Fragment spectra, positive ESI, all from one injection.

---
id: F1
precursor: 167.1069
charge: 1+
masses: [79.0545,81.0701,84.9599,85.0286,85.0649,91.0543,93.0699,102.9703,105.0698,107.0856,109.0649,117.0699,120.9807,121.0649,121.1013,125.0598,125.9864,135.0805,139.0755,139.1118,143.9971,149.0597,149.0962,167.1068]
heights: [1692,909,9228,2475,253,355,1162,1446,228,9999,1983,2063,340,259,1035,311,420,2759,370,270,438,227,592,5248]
assignment: ["C6H7+ (C4H8O2 lost)","C6H9+ (C4H6O2 lost)",null,"C4H5O2+ (C6H10 lost)",null,null,"C7H9+ (C3H6O2 lost)",null,null,"C8H11+ (C2H4O2 lost)","C7H9O+ (C3H6O lost)","C9H9+ (CH6O2 lost)",null,null,"C9H13+ (CH2O2 lost)",null,null,"C9H11O+ (CH4O lost)",null,null,null,null,"C10H13O+ (H2O lost)","precursor"]
Annotation: C10H15O2+; most likely C10H14O2 as [M+H]+. No structure assigned. tR 6.1 min.
Ranked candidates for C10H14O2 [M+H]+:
- methyl 3-cyclohexylprop-2-ynoate, COC(=O)C#CC1CCCCC1 0.07
- 3-methoxy-3a,4,5,6,7,7a-hexahydroinden-1-one, COC1=CC(=O)C2CCCCC12 0.06
- other 0.87

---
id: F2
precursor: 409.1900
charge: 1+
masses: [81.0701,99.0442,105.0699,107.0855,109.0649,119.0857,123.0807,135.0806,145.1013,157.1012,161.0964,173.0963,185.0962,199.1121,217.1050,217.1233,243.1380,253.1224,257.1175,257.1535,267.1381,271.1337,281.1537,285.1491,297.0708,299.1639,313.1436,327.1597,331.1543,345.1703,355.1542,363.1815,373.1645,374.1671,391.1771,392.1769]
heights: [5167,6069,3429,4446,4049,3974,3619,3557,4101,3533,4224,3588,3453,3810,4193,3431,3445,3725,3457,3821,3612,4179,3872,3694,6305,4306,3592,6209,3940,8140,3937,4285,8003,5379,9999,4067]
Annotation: Probably not a sample metabolite as such: calcium adduct ion, CaC17H36NO5Cl+. A better scan would help confirm this. tR 6.2 min.

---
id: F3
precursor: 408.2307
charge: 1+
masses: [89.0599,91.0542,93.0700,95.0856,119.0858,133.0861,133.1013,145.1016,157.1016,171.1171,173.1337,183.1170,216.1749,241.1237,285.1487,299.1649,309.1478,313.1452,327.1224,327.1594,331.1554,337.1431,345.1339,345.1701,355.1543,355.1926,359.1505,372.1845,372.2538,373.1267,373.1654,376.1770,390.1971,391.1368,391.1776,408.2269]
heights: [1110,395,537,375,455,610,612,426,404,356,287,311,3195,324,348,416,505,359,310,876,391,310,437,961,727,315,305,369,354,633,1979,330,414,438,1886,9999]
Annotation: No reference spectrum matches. Formula: undetermined. Neutral losses: HCl to 372.2538. Fragments with one fitting formula: 171.1171 C13H15+, 157.1016 C12H13+, 145.1016 C11H13+, 133.1013 C10H13+, 133.0861 C6H13O3+, 119.0858 C9H11+, 95.0856 C7H11+, 93.0700 C7H9+, 91.0542 C7H7+, 89.0599 C4H9O2+. tR 6.2 min.

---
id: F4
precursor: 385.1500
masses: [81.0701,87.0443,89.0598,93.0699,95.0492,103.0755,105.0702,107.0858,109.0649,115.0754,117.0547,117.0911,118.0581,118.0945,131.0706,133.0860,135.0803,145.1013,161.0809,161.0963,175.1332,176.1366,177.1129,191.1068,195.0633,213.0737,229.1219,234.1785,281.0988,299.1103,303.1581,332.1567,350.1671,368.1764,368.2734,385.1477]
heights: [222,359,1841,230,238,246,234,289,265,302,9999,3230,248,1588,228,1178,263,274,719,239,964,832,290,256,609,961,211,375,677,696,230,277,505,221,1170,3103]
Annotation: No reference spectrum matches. Formula: undetermined. Fragments with one fitting formula: 133.0860 C6H13O3+, 117.0911 C6H13O2+, 117.0547 C5H9O3+, 89.0598 C4H9O2+. tR 6.2 min.

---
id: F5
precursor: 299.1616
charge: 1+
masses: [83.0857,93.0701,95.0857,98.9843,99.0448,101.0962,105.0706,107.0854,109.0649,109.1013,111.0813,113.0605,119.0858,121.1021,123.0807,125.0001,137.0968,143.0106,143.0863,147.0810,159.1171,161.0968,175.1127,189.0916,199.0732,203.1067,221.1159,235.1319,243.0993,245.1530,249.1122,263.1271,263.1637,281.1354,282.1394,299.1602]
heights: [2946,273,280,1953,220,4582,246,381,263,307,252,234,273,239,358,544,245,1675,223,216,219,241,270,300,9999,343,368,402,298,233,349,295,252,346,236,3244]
assignment: ["C6H11+",null,null,"H4O4P+",null,"C6H13O+",null,null,null,null,null,null,null,null,null,"C2H6O4P+",null,"C2H8O5P+",null,null,null,null,null,null,"C6H16O5P+",null,null,null,null,null,null,null,null,null,null,"precursor"]
Annotation: [M+H]+ of C12H27O6P; best candidate, uncertain: Bis(2-butoxyethyl) hydrogen phosphate, CCCCOCCOP(=O)(O)OCCOCCCC. tR 6.1 min.
Ranked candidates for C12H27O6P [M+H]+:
- Bis(2-butoxyethyl) hydrogen phosphate, CCCCOCCOP(=O)(O)OCCOCCCC 0.60
- other 0.40

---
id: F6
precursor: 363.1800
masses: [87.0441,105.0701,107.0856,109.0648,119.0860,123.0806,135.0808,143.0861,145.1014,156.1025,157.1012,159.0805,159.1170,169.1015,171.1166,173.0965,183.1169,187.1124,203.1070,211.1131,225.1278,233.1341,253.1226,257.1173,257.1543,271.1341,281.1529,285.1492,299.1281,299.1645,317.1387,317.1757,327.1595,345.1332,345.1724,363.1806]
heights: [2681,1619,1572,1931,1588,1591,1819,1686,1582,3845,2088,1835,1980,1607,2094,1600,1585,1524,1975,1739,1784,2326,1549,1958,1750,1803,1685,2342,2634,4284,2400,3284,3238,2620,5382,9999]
assignment: ["C4H7O2+","C8H9+","C8H11+","C7H9O+","C9H11+","C8H11O+","C9H11O+","C11H11+","C11H13+",null,"C12H13+","C11H11O+","C12H15+","C13H13+","C13H15+","C12H13O+","C14H15+","C13H15O+","C13H15O2+",null,"C16H17O+",null,"C17H17O2+","C16H17O3+","C17H21O2+","C17H19O3+ (C3H8O3 lost)",null,"C18H21O3+ (C2H6O3 lost)","C18H19O4+ (C2H8O2 lost)","C19H23O3+ (CH2O2 + H2O lost)","C18H21O5+ (C2H6O lost)","C19H25O4+ (CH2O2 lost)","C20H23O4+ (2 H2O lost)",null,null,"precursor"]
Annotation: C20H27O6+; most likely C20H26O6 as [M+H]+. No structure assigned. tR 6.2 min.

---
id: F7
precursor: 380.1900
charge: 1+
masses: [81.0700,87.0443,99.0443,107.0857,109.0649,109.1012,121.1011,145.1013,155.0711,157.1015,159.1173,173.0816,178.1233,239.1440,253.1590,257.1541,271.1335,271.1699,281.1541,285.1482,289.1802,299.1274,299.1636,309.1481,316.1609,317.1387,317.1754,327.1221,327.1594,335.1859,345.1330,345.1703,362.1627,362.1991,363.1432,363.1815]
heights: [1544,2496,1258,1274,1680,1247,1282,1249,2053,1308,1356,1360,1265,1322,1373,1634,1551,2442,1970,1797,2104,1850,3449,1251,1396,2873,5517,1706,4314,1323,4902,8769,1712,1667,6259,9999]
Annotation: Composition C16H30NO9+; not identified further. Some main peaks are unassigned, so the spectrum may be mixed. tR 6.2 min.

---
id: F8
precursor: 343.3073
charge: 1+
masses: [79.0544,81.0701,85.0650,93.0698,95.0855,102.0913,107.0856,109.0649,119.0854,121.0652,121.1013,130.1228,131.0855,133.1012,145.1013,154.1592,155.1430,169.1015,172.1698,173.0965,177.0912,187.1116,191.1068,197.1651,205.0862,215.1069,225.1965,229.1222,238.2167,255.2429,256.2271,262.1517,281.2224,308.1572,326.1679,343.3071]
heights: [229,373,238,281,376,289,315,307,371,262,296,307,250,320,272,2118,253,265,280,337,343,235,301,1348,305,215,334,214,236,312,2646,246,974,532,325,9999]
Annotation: Ion formula probably C21H40N2Na+. This ion alone may not settle the call. tR 6.1 min.

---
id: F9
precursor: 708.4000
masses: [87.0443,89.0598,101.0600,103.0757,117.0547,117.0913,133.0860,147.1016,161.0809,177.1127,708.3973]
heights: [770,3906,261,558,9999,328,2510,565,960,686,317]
assignment: ["C4H7O2+","C4H9O2+",null,"C5H11O2+","C5H9O3+",null,"C6H13O3+","C7H15O3+","C7H13O4+","C8H17O4+","precursor"]
Annotation: Tentatively COC(=O)COCCOCCOCCOCCOCCOCCOCCOCCOCCOCCOCCOCCOCC(=O)OC or a related isomer (C30H58O17, [M+NH4]+). Likely class: Carboxylic acids and derivatives. tR 6.1 min.
Ranked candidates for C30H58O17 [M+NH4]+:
- COC(=O)COCCOCCOCCOCCOCCOCCOCCOCCOCCOCCOCCOCCOCC(=O)OC 0.41
- O=C(O)CCOCCOCCOCCOCCOCCOCCOCCOCCOCCOCCOCCOCCOCCC(=O)O 0.30
- other 0.29

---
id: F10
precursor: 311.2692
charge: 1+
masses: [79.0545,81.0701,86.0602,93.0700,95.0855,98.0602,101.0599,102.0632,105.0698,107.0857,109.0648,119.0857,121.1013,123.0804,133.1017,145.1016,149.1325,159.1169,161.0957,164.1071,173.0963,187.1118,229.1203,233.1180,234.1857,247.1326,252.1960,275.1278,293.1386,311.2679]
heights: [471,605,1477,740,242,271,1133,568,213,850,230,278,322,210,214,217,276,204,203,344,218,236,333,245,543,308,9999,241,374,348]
assignment: ["C6H7+","C6H9+","C4H8NO+","C7H9+",null,null,"C5H9O2+",null,null,"C8H11+",null,null,null,null,null,null,null,null,null,null,null,null,null,null,"C15H24NO+ (C3H11NO lost)",null,"C15H26NO2+ (C3H9N lost)",null,null,"precursor"]
Annotation: Composition C18H35N2O2+; not identified further. A better scan would help confirm this. tR 6.1 min.

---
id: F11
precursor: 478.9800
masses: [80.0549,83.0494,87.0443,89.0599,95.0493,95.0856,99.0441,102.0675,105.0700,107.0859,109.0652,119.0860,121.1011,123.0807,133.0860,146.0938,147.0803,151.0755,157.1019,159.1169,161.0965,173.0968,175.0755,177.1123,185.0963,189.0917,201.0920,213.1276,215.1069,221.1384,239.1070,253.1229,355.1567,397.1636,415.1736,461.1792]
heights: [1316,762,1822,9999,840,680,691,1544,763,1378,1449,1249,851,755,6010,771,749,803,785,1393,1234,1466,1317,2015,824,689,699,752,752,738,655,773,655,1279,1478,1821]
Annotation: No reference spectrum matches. Formula: undetermined. Fragments with one fitting formula: 159.1169 C12H15+, 157.1019 C12H13+, 133.0860 C6H13O3+, 123.0807 C8H11O+, 121.1011 C9H13+, 119.0860 C9H11+, 109.0652 C7H9O+, 107.0859 C8H11+, 105.0700 C8H9+, 99.0441 C5H7O2+, 95.0856 C7H11+, 95.0493 C6H7O+, 89.0599 C4H9O2+, 87.0443 C4H7O2+, 83.0494 C5H7O+. tR 6.1 min.

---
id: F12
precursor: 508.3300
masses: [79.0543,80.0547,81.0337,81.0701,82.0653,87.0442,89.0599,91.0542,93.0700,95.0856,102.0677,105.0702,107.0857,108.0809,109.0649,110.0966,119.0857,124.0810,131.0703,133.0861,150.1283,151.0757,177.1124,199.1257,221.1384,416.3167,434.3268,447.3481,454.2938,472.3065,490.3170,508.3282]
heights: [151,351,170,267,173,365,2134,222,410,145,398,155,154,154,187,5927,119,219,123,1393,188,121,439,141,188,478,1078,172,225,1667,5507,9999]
assignment: [null,null,null,"C6H9+",null,"C4H7O2+",null,null,"C7H9+",null,null,null,null,null,null,"C7H12N+",null,null,null,null,null,null,null,null,null,"C26H42NO3+ (C2H4O4 lost)","C26H44NO4+ (C2H2O3 lost)",null,null,"C28H42NO5+ (2 H2O lost)","C28H44NO6+ (H2O lost)","precursor"]
Annotation: C28H46NO7+; most likely C28H45NO7 as [M+H]+. No structure assigned. tR 6.2 min.

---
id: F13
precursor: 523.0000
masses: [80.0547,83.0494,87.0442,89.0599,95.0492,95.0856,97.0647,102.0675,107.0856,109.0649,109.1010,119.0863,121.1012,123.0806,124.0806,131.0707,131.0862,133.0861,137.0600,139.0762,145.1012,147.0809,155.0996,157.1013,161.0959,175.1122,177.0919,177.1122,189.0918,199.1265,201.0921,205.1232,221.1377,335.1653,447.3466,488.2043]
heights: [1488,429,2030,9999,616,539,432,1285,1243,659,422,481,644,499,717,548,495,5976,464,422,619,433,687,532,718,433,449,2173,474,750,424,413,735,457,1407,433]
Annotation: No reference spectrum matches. Formula: undetermined. Fragments with one fitting formula: 161.0959 C11H13O+, 157.1013 C12H13+, 145.1012 C11H13+, 133.0861 C6H13O3+, 131.0707 C6H11O3+, 121.1012 C9H13+, 109.0649 C7H9O+, 107.0856 C8H11+, 95.0856 C7H11+, 95.0492 C6H7O+, 89.0599 C4H9O2+, 87.0442 C4H7O2+. tR 6.3 min.

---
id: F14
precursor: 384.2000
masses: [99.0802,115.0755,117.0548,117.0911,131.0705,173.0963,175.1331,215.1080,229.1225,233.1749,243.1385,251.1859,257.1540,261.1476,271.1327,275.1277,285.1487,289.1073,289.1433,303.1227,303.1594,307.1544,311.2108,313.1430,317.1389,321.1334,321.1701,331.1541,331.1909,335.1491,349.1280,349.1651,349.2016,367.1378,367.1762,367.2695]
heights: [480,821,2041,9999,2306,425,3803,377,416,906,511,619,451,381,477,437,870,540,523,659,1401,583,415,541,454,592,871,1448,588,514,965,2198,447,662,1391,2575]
assignment: ["C6H11O+","C6H11O2+","C5H9O3+","C6H13O2+","C6H11O3+","C12H13O+","C9H19O3+",null,null,"C12H25O4+","C16H19O2+",null,"C17H21O2+",null,"C17H19O3+","C16H19O4+","C18H21O3+ (CH9NO4 lost)","C16H17O5+ (C3H13NO2 lost)","C17H21O4+ (C2H9NO3 lost)","C17H19O5+ (C2H11NO2 lost)","C18H23O4+ (CH7NO3 lost)","C17H23O5+ (C2H7NO2 lost)",null,"C19H21O4+ (H9NO3 lost)","C18H21O5+ (CH9NO2 lost)","C17H21O6+ (C2H9NO lost)","C18H25O5+ (CH5NO2 lost)","C19H23O5+ (2 H2O + NH3 lost)",null,"C18H23O6+ (CH7NO lost)",null,"C19H25O6+ (H2O + NH3 lost)",null,null,"C19H27O7+ (NH3 lost)",null]
Annotation: C19H30NO7+; most likely C19H26O7 as [M+NH4]+. No structure assigned. tR 6.2 min.

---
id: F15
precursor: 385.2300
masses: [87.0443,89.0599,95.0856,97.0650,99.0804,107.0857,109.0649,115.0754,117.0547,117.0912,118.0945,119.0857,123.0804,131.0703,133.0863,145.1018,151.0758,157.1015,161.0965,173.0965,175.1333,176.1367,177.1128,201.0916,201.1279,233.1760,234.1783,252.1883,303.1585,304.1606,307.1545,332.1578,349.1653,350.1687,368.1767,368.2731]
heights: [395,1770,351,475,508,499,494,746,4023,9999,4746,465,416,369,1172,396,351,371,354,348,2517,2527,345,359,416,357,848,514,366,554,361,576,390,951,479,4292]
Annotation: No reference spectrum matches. Formula: undetermined. Fragments with one fitting formula: 133.0863 C6H13O3+, 117.0912 C6H13O2+, 117.0547 C5H9O3+, 115.0754 C6H11O2+, 99.0804 C6H11O+, 89.0599 C4H9O2+. tR 6.2 min.

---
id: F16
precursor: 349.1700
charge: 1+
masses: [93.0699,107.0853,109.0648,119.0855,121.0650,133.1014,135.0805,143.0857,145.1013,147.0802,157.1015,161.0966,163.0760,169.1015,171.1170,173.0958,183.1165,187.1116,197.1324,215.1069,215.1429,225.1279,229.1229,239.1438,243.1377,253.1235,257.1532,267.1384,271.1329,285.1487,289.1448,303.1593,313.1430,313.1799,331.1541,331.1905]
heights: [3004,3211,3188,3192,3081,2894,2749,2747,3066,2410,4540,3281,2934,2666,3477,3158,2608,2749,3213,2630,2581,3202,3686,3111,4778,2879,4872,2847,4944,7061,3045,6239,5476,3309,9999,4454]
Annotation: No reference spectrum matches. Formula: undetermined. Fragments with one fitting formula: 171.1170 C13H15+, 147.0802 C10H11O+, 145.1013 C11H13+, 143.0857 C11H11+, 135.0805 C9H11O+, 133.1014 C10H13+, 121.0650 C8H9O+, 119.0855 C9H11+, 109.0648 C7H9O+, 107.0853 C8H11+, 93.0699 C7H9+. tR 6.2 min.

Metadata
Source given for the study: environmental samples
MS platform: Q Exactive
Setting: coral reef, Moorea
Material: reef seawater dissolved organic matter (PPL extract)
Extract: solid-phase extraction (PPL)
Project: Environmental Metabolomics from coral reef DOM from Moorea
